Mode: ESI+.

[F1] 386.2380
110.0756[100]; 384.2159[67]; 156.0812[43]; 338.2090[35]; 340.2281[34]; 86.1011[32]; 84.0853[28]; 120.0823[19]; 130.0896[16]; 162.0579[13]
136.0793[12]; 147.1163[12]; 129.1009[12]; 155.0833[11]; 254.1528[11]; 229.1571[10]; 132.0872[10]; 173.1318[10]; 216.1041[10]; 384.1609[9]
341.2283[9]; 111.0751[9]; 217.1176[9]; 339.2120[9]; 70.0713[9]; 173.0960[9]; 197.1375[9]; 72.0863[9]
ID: Fragments with one fitting formula: 120.0823 C8H10N+. Retention 169 s.

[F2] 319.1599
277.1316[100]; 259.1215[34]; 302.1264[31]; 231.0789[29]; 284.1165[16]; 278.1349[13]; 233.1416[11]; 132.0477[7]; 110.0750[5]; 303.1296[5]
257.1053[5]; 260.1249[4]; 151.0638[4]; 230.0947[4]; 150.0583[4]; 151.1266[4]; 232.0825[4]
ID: Likely metal adduct ion. Confidence 0.55. Retention 172 s.

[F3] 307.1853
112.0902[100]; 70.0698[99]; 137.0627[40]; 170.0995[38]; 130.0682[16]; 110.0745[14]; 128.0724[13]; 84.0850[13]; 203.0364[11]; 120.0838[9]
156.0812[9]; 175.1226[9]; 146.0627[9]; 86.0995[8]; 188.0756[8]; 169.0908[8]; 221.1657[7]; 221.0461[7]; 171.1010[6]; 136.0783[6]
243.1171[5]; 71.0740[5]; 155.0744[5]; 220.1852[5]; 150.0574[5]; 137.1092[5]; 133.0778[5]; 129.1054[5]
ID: Fragments with one fitting formula: 137.1092 C8H13N2+, 128.0724 C6H10NO2+. Retention 176 s.

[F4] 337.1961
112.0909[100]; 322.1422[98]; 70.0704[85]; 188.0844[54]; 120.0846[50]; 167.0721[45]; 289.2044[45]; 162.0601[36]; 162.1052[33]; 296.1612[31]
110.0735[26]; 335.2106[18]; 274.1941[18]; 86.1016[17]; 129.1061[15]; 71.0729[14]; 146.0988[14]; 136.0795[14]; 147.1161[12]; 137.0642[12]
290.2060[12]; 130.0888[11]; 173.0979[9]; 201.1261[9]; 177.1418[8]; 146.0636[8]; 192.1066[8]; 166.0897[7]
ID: Likely calcium adduct ion: CaC14H35NO3S+. Confidence 0.59. Retention 182 s.

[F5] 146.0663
128.0528[100] <C6H10NS+ loss of H2O>; 129.0494[34]; 146.0630[33] <C6H12NOS+ (precursor)>; 91.0585[19] <C4H11S+ loss of C2HNO>; 117.0606[9]; 105.0486[8]; 118.0681[6] <C5H12NS+ loss of CO>; 130.0455[5]; 77.0426[4] <C3H9S+ loss of C3H3NO>
ID: Ion C6H12NOS+, likely [M+H]+ of C6H11NOS; structure open. Confidence 0.88. Retention 186 s.

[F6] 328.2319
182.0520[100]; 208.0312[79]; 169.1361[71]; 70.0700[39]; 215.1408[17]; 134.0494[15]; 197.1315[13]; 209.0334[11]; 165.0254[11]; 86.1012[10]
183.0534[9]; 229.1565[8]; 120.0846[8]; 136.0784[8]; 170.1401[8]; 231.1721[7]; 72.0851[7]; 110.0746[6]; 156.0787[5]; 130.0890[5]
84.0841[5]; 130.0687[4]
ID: Ion formula probably C14H34NO7+. The call may need more than this one scan. Some main peaks are unassigned, so the spectrum may be mixed. Retention 188 s.

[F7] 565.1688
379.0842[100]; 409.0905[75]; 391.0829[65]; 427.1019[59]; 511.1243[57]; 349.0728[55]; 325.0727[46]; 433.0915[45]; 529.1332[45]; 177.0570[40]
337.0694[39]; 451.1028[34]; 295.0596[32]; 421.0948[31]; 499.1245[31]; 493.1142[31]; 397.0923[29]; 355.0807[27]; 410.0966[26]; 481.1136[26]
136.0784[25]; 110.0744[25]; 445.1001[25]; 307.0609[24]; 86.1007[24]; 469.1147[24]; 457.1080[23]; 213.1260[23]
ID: Formula candidates: C28H30NaO11+ (95% of fragment height). Retention 198 s.

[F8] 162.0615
162.0579[100] <C6H12NO2S+ (precursor)>; 116.0530[47] <C5H10NS+ loss of CH2O2>; 144.0478[28] <C6H10NOS+ loss of H2O>; 89.0435[13] <C4H9S+ loss of C2H3NO2>; 120.0477[7] <C4H10NOS+ loss of C2H2O>; 134.0622[4]; 94.0705[2]; 117.0558[2]; 129.0482[2]
ID: Ion C6H12NO2S+, likely [M+H]+ of C6H11NO2S; structure open. Confidence 0.85. Retention 198 s.

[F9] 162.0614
162.0577[100] <C6H12NO2S+ (precursor)>; 116.0528[49] <C5H10NS+ loss of CH2O2>; 144.0473[20] <C6H10NOS+ loss of H2O>; 89.0430[19] <C4H9S+ loss of C2H3NO2>; 120.0477[6] <C4H10NOS+ loss of C2H2O>; 134.0641[3] <C5H12NOS+ loss of CO>; 117.0554[2]
ID: Ion C6H12NO2S+, likely [M+H]+ of C6H11NO2S; structure open. Confidence 0.85. Retention 199 s.

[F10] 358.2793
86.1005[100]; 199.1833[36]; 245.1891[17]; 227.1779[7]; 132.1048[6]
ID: Ion formula probably C20H40NO2S+. The call may need more than this one scan. Some main peaks are unassigned, so the spectrum may be mixed. Retention 224 s.

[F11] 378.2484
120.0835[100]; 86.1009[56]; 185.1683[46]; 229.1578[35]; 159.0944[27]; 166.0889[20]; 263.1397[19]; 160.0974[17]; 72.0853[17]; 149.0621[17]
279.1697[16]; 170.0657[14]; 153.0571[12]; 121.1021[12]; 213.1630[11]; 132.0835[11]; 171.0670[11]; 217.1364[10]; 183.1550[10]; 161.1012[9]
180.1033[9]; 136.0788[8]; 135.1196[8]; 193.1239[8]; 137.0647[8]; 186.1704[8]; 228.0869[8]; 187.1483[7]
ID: Fragments with one fitting formula: 121.1021 C9H13+. Retention 225 s.

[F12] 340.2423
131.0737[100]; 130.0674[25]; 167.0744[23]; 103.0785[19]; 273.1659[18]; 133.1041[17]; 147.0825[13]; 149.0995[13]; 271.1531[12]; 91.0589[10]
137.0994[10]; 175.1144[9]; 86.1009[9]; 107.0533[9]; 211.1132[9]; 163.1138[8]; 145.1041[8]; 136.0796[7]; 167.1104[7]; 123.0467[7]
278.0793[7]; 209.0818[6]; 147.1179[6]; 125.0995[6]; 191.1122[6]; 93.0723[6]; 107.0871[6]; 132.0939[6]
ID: Fragments with one fitting formula: 147.1179 C11H15+, 107.0871 C8H11+. Formula candidates: C18H34N3OS+ (72% of fragment height). Retention 245 s.

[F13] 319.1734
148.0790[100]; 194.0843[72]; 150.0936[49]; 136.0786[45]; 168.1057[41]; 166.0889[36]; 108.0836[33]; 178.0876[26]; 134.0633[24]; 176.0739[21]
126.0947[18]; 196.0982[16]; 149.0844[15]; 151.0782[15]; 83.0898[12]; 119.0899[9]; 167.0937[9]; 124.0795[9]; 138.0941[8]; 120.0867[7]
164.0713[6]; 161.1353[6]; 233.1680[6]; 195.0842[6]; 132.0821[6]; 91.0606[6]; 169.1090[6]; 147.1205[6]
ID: Ion formula probably C11H23N6O5+. The call may need more than this one scan. Some main peaks are unassigned, so the spectrum may be mixed. Retention 251 s.

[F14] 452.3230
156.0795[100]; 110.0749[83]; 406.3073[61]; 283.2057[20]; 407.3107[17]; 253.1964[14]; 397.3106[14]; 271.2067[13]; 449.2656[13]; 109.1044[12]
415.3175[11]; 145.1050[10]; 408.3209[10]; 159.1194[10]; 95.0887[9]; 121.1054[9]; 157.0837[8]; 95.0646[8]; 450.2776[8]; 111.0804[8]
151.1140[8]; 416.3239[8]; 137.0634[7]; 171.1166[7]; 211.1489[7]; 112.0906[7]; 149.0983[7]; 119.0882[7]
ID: Fragments with one fitting formula: 151.1140 C10H15O+. Retention 276 s.

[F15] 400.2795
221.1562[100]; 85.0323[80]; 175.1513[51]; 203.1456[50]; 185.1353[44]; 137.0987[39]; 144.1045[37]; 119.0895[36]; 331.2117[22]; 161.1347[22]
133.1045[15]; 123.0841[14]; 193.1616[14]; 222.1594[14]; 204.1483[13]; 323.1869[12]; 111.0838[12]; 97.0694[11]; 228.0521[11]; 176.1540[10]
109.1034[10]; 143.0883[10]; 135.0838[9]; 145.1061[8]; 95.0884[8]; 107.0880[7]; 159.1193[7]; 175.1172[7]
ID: Unassigned. Retention 280 s.

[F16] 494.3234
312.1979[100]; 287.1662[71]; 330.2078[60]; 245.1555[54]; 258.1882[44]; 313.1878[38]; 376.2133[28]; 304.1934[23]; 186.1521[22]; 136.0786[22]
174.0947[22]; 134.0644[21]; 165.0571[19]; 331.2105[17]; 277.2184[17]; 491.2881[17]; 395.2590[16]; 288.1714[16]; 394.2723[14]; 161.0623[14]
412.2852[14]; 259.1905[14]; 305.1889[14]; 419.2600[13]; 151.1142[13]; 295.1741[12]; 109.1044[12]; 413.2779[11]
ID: Not annotated. Retention 283 s.

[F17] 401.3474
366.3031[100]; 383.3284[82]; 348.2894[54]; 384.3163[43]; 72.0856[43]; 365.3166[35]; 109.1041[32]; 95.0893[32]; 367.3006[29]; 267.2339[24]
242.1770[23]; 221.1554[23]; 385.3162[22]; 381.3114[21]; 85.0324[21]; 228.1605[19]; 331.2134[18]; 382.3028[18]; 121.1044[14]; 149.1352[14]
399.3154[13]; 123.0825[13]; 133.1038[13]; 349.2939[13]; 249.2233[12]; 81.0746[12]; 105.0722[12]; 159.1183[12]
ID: Fragments with one fitting formula: 159.1183 C12H15+, 123.0825 C8H11O+. Retention 285 s.

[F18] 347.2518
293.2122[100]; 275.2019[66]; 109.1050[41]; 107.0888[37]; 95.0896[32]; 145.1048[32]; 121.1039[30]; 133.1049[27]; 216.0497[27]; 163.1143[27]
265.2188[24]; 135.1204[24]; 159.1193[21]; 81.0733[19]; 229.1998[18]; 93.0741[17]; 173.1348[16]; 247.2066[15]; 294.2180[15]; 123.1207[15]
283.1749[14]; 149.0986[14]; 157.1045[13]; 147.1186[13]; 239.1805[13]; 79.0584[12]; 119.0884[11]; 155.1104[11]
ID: Fragments with one fitting formula: 147.1186 C11H15+. Retention 289 s.

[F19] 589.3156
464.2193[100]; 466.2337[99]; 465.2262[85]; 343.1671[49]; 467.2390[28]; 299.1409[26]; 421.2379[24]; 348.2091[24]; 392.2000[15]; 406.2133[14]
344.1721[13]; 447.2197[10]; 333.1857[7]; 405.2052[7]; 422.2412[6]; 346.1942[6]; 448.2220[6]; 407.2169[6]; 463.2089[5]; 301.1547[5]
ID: Formula candidates: C31H45N2O9+ (100% of fragment height). Retention 293 s.

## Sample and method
Species: Mus musculus
MS platform: impact
Sample: latitude and longitude as deposited: 32.84 N, 117.26 W; material: feces; method: LC-MS C18 positive ESI, maXis Impact; infection phase: post; time: day 7 post-infection; health: healthy; extract: 50% methanol; treatment: uninfected control
Repository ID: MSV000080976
